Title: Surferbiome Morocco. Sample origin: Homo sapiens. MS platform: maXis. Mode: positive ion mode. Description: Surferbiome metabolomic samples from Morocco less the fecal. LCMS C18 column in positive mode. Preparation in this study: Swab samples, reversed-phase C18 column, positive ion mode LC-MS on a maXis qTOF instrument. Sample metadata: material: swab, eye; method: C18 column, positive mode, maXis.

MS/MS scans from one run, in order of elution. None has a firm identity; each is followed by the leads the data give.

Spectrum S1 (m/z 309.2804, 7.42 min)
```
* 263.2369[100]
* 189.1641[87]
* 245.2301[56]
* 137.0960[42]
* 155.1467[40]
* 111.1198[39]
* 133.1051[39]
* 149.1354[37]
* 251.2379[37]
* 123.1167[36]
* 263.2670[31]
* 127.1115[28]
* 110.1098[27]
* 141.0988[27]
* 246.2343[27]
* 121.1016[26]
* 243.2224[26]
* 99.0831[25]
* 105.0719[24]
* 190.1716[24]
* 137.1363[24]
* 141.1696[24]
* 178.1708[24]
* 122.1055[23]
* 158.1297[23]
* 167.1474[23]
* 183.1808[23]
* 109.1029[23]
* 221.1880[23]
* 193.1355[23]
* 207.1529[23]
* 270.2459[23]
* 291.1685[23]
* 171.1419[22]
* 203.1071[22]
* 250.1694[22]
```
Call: Tentative composition C20H37O2+. Much of the strong signal is not assigned to this ion.

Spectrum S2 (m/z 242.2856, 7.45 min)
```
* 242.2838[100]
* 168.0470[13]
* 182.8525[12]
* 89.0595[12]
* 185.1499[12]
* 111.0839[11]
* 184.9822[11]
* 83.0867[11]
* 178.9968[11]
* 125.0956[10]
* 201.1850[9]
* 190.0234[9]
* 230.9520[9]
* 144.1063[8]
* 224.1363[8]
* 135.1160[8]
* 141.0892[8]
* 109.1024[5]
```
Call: Tentative composition C16H36N+. This scan alone may not settle the call.

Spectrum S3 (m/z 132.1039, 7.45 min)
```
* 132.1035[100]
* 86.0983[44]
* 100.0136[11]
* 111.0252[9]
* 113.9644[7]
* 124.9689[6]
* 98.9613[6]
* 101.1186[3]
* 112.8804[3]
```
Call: Tentative composition C6H14NO2+.
Annotated peaks: m/z 132.1035 C6H14NO2+ (precursor); m/z 86.0983 C5H12N+ (CH2O2 lost)
Possible structures for C6H13NO2 [M+H]+ (probability): Leucine, CC(C)CC(N)C(=O)O, p=0.06; Isoleucine, CCC(C)C(N)C(=O)O, p=0.05; something else, p=0.89

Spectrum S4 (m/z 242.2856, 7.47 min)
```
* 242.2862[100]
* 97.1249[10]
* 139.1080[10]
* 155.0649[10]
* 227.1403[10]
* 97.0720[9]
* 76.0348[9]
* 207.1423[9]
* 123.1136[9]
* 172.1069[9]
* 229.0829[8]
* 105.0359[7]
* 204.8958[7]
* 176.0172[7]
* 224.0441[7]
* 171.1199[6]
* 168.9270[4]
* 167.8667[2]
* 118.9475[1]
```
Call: Tentative composition C16H36N+. This scan alone may not settle the call.

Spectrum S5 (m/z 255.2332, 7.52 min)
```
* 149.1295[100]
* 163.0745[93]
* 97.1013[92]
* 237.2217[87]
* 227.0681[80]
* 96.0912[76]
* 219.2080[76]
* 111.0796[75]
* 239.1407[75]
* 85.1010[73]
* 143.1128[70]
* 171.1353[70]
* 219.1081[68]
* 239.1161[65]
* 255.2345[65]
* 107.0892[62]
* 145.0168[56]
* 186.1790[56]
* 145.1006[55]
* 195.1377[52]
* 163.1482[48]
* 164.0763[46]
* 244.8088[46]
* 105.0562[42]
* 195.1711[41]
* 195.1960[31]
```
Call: Tentative composition C16H31O2+. Much of the strong signal is not assigned to this ion.

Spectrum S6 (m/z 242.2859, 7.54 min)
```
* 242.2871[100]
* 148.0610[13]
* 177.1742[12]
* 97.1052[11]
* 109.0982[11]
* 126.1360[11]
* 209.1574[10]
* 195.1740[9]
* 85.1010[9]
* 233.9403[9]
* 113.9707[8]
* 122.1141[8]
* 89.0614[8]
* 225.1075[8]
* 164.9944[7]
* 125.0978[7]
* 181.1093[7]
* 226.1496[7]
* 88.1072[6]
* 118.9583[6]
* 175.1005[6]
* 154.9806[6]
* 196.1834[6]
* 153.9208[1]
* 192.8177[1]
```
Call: Tentative composition C16H36N+.

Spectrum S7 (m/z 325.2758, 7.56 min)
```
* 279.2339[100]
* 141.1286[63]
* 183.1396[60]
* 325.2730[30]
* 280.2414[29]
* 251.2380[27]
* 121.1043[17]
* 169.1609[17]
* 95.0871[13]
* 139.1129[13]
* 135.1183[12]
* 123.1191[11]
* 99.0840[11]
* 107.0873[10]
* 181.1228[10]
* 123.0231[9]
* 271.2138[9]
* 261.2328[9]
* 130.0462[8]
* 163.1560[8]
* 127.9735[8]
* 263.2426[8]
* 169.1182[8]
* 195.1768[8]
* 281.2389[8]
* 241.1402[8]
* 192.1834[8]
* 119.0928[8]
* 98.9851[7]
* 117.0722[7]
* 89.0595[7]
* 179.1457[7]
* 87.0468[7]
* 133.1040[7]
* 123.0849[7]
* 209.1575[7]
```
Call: Tentative composition C20H37O3+.
Annotated peaks: m/z 325.2730 C20H37O3+ (precursor); m/z 279.2339 C18H31O2+ (C2H6O lost); m/z 251.2380 C17H31O+ (C3H6O2 lost); m/z 209.1575 C13H21O2+; m/z 195.1768 C13H23O+; m/z 183.1396 C11H19O2+; m/z 181.1228 C11H17O2+; m/z 179.1457 C12H19O+; m/z 169.1609 C11H21O+; m/z 141.1286 C9H17O+; m/z 139.1129 C9H15O+; m/z 135.1183 C10H15+; m/z 133.1040 C10H13+; m/z 123.1191 C9H15+; m/z 117.0722 C9H9+; m/z 107.0873 C8H11+; m/z 95.0871 C7H11+

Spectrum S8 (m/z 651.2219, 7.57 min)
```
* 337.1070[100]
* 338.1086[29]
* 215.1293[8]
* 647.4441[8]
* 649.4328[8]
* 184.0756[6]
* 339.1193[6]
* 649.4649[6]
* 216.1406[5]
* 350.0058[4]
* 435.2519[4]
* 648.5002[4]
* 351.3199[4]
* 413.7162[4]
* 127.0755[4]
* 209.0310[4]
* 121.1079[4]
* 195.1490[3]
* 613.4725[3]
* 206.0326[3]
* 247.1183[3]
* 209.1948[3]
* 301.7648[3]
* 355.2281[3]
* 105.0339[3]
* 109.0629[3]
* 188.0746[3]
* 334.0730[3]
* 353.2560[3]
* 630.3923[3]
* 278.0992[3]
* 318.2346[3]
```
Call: Tentative composition C36H36NaO10+. This scan alone may not settle the call.

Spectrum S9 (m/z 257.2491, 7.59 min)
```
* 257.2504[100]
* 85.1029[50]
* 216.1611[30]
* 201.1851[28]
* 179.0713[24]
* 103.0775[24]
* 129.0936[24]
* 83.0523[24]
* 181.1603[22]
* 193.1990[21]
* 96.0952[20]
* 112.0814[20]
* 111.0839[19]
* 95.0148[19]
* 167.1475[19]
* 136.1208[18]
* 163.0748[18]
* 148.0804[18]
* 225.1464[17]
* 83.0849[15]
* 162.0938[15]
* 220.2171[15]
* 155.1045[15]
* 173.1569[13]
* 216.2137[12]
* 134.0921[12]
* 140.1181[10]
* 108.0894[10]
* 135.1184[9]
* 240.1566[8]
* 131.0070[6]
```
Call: Tentative composition C16H33O2+.

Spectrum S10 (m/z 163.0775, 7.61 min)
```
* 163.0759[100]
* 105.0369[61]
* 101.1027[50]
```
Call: Ion formula C10H11O2+; adduct and structure open. This scan alone may not settle the call.

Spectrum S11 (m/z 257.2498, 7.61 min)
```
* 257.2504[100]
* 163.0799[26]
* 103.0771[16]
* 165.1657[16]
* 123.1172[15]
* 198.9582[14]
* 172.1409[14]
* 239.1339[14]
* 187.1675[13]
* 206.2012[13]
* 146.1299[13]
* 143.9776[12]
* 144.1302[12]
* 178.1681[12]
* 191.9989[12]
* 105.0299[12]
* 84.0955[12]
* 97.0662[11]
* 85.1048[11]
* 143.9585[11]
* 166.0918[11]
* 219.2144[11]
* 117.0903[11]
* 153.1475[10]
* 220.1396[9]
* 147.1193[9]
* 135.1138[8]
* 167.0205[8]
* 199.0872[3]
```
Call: Tentative composition C16H33O2+.

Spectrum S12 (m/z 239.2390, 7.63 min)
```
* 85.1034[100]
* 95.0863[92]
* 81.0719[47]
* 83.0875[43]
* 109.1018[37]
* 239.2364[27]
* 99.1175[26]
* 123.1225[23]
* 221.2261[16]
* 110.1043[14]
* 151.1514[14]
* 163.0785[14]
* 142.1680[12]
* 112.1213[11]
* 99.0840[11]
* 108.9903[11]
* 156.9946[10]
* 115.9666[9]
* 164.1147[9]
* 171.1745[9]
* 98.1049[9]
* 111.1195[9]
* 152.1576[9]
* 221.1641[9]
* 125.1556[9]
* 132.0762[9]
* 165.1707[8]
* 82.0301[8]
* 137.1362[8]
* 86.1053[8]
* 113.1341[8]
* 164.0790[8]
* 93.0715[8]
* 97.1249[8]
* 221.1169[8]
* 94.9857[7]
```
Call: [M+H-H2O]+ of C16H32O2; a weak lead is Palmitic acid, CCCCCCCCCCCCCCCC(=O)O or something close to it.
Annotated peaks: m/z 239.2364 C16H31O+ (precursor); m/z 221.2261 C16H29+ (H2O lost); m/z 171.1745 C11H23O+ (C5H8 lost); m/z 113.1341 C8H17+; m/z 111.1195 C8H15+; m/z 109.1018 C8H13+; m/z 99.1175 C7H15+; m/z 95.0863 C7H11+; m/z 93.0715 C7H9+; m/z 85.1034 C6H13+; m/z 83.0875 C6H11+; m/z 81.0719 C6H9+
Possible structures for C16H32O2 [M+H-H2O]+ (probability): Palmitic acid, CCCCCCCCCCCCCCCC(=O)O, p=0.56; something else, p=0.44

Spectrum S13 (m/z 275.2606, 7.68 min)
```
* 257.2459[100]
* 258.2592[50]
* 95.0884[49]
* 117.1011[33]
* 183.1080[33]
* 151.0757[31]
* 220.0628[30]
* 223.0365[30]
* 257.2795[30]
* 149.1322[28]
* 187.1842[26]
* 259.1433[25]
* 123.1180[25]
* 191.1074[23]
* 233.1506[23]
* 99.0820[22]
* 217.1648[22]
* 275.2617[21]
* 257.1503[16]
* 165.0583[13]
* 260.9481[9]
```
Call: Ion formula C16H35O3+; adduct and structure open. This scan alone may not settle the call. Much of the strong signal is not assigned to this ion.

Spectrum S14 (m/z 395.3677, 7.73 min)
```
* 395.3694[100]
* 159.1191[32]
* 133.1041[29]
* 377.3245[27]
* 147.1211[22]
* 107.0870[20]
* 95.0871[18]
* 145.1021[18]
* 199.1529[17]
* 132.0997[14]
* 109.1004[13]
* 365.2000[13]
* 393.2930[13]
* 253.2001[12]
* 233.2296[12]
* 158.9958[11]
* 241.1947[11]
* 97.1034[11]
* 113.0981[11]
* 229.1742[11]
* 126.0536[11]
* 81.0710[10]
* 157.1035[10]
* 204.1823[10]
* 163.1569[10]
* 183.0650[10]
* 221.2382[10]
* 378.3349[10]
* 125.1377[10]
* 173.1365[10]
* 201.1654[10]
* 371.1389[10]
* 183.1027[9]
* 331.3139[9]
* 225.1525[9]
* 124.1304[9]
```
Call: Tentative composition C29H47+. The call may need more than this one scan.

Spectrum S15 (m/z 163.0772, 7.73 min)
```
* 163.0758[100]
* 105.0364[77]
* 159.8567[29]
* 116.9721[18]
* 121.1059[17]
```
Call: Ion formula C10H11O2+; adduct and structure open. This scan alone may not settle the call. Much of the strong signal is not assigned to this ion.
